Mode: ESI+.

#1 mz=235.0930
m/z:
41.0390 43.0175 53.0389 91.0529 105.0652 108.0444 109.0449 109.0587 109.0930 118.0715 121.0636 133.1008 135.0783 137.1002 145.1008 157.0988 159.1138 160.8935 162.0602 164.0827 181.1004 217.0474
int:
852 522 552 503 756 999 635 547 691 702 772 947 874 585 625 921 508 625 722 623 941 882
Low-mass fragments fit 133.1008 C10H13+, 105.0652 C3H9N2O2+, 53.0389 C4H5+, 43.0175 C2H3O+, 41.0390 C3H5+.

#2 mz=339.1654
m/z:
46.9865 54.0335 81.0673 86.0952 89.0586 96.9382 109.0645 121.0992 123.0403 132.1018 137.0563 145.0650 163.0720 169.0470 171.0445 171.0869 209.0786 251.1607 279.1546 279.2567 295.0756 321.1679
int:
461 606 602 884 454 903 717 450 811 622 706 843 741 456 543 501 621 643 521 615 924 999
Low-mass fragments fit 171.0869 C6H11N4O2+, 132.1018 C6H14NO2+, 54.0335 C3H4N+.

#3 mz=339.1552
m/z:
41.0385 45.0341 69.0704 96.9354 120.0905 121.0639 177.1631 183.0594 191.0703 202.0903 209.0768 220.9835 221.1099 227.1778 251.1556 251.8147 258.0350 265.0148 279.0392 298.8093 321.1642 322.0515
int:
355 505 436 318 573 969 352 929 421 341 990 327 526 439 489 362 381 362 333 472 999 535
Low-mass fragments fit 69.0704 C5H9+, 45.0341 C2H5O+, 41.0385 C3H5+.

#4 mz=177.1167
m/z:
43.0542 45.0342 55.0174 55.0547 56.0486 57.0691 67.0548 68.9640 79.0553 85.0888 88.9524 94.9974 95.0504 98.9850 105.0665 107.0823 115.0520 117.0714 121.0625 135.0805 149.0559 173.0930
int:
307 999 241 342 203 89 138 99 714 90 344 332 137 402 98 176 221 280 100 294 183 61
Low-mass fragments fit 135.0805 C9H11O+, 56.0486 C3H6N+, 55.0547 C4H7+, 43.0542 C3H7+.

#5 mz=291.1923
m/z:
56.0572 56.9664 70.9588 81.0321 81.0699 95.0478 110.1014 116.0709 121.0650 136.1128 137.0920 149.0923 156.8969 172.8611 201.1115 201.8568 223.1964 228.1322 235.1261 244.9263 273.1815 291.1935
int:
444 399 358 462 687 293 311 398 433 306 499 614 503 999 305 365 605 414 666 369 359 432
Precursor loses H2O to 273.1815. Low-mass fragments fit 116.0709 C5H10NO2+, 81.0699 C6H9+.

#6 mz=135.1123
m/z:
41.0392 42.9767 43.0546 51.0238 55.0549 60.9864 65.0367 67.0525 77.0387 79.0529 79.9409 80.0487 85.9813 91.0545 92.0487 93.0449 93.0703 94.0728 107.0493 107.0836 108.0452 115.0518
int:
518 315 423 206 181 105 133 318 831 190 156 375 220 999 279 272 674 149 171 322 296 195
Low-mass fragments fit 43.0546 C3H7+.

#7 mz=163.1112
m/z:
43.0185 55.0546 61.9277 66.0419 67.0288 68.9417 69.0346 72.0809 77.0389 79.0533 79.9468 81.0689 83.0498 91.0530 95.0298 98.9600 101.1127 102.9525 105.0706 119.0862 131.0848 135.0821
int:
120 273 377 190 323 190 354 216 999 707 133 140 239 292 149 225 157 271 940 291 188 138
Ion C11H15O+, likely [M+H]+ of C11H14O; structure open.
Structure candidates for C11H14O [M+H]+, most likely first: 0.23 CC1=CC2=CC(=O)CCC2CC1; 0.04 4a-methyl-5,6,7,8-tetrahydronaphthalen-2-one, CC12C=CC(=O)C=C1CCCC2; 0.73 not listed
Peaks: 131.0848: C10H11+ loss of CH4O; 119.0862: C9H11+ loss of C2H4O; 105.0706: C8H9+ loss of C3H6O; 83.0498: C5H7O+ loss of C6H8; 81.0689: C6H9+ loss of C5H6O; 79.0533: C6H7+ loss of C5H8O; 77.0389: C6H5+ loss of C5H10O; 55.0546: C4H7+ loss of C7H8O; 43.0185: C2H3O+ loss of C9H12

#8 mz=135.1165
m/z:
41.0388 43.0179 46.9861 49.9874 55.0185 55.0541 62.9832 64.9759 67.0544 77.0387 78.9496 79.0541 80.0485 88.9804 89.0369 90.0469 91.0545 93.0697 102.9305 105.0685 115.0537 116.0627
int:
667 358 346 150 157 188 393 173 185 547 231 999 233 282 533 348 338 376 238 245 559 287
Ion formula C10H15+; adduct and structure open.

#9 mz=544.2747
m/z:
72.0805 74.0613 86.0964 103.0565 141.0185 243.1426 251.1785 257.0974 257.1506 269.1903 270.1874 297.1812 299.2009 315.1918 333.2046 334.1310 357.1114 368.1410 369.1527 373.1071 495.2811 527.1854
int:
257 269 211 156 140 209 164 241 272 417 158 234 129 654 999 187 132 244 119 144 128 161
Low-mass fragments fit 141.0185 C6H5O4+, 86.0964 C5H12N+, 72.0805 C4H10N+. Possible markers: 86.0964 (leucine or isoleucine immonium).

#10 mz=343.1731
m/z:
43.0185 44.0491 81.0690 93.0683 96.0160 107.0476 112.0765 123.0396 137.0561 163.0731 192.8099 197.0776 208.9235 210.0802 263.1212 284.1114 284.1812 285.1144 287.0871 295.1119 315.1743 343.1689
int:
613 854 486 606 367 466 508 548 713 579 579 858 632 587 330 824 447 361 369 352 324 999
Low-mass fragments fit 81.0690 C6H9+, 44.0491 C2H6N+, 43.0185 C2H3O+.

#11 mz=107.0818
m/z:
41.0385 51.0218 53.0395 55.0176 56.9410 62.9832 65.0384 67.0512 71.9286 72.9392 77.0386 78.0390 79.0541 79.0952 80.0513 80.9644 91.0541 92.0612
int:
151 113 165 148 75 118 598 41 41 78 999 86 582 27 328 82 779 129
Low-mass fragments fit 41.0385 C3H5+.

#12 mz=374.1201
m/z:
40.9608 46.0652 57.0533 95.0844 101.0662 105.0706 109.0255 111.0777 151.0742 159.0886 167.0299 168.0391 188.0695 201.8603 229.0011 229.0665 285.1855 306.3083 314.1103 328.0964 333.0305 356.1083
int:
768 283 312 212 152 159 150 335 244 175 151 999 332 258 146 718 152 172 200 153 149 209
Low-mass fragments fit 46.0652 C2H8N+.

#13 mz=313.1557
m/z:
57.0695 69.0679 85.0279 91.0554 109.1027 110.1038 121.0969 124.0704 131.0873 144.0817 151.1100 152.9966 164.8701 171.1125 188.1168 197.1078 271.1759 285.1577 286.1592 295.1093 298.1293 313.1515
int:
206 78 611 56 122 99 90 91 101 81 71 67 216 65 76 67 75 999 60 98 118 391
Low-mass fragments fit 121.0969 C4H13N2O2+, 85.0279 C4H5O2+, 57.0695 C4H9+.

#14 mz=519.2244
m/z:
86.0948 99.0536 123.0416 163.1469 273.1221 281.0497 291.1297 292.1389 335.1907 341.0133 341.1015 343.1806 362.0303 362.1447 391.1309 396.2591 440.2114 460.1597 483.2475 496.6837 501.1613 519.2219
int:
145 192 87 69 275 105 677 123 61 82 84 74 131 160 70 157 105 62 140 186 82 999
Precursor loses HCl to 483.2475.

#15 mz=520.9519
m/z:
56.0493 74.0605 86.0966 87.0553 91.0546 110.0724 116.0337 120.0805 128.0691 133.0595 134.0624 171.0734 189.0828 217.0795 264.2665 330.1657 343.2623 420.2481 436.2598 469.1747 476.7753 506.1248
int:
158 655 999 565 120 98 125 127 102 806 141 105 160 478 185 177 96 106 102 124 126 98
Low-mass fragments fit 120.0805 C8H10N+, 116.0337 C4H6NO3+, 91.0546 C7H7+, 87.0553 C3H7N2O+, 86.0966 C5H12N+, 74.0605 C3H8NO+, 56.0493 C3H6N+. Possible markers: 86.0966 (leucine or isoleucine immonium).

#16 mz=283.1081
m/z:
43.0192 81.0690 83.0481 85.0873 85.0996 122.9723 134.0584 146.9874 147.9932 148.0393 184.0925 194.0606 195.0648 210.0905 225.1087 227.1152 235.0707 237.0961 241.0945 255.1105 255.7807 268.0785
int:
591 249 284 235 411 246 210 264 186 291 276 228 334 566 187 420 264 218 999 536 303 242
Low-mass fragments fit 81.0690 C6H9+.

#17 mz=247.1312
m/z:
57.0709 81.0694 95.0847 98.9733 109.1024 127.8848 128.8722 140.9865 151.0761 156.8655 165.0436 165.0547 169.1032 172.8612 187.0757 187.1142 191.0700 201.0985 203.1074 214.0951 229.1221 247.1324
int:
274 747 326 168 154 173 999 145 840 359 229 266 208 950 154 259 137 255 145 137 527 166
Precursor loses H2O to 229.1221, C4H8 to 191.0700. Low-mass fragments fit 95.0847 C7H11+, 81.0694 C6H9+.

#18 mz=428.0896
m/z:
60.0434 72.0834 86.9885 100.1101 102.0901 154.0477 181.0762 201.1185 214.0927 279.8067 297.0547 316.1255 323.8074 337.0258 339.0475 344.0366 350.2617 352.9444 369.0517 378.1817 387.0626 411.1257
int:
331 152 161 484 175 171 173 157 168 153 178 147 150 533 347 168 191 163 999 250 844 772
Precursor loses C3H9NO2 to 337.0258.

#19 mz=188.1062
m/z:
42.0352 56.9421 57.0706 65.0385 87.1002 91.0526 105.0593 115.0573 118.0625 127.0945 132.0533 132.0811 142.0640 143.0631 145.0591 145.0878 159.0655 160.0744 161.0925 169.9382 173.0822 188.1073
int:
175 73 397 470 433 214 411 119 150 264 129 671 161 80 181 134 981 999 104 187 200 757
Ion C12H14NO+, likely [M+H]+ of C12H13NO; structure open.

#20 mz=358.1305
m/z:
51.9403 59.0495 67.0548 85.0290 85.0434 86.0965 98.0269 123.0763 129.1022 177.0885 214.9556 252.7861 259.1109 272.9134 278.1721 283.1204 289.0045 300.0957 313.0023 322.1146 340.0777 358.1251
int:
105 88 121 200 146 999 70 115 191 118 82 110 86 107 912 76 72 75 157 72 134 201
Low-mass fragments fit 129.1022 C6H13N2O+, 86.0965 C5H12N+, 85.0290 C4H5O2+, 67.0548 C5H7+, 59.0495 C3H7O+. Possible markers: 86.0965 (leucine or isoleucine immonium).

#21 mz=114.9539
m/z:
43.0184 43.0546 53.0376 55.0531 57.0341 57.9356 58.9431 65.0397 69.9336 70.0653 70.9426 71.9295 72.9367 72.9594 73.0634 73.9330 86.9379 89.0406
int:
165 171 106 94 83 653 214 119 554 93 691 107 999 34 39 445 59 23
Reads as inorganic or metal-containing ion.

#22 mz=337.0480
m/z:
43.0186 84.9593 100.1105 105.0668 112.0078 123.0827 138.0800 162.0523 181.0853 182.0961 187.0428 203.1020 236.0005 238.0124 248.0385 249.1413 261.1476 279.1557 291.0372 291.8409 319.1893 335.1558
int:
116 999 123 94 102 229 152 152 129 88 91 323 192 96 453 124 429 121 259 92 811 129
Low-mass fragments fit 43.0186 C2H3O+.

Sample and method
Species: Homo sapiens
Acquired on: 6545 Q-TOF LC/MS
Study: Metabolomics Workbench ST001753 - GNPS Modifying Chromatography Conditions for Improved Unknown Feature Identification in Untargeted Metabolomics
